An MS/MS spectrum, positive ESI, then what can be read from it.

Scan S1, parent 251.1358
(70.065,107) <C4H8N+>; (72.082,108) <C4H10N+>; (84.081,131) <C5H10N+>; (85.040,31) <C3H5N2O+>;
(86.096,242) <C5H12N+>; (104.054,32); (116.072,50); (120.082,59);
(129.102,142) <C6H13N2O+>; (130.088,61); (137.046,352); (138.053,683) <C5H9NNaO2+>;
(147.115,30); (154.084,333) <C6H13NNaO2+ (C5H7NO lost)>; (186.115,67); (214.109,42);
(232.121,65); (251.136,999) <C11H20N2NaO3+ (precursor)>
ID: Ion C11H20N2NaO3+, likely [M+Na]+ of C11H20N2O3; structure open. A better scan would help confirm this. Estimated probability 0.72. Observed at 53 s.

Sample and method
Sample origin: Mus musculus
Mass spectrometer: Q-Exactive
Preparation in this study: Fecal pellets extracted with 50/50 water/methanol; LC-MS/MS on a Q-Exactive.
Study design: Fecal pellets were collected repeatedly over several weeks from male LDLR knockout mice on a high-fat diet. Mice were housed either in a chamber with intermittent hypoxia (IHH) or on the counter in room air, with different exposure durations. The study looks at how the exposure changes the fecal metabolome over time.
Sample metadata: genotype: LDLR knockout; dose: 4 weeks; setting: In chamber; treatment: intermittent hypoxia (IHH); material: feces; latitude and longitude as deposited: 32.84 N, 117.26 W; extract: 50/50 water/methanol; medium: high-fat diet; time: collection 2; cage: 10
Title: Mouse Fecal Metabolites
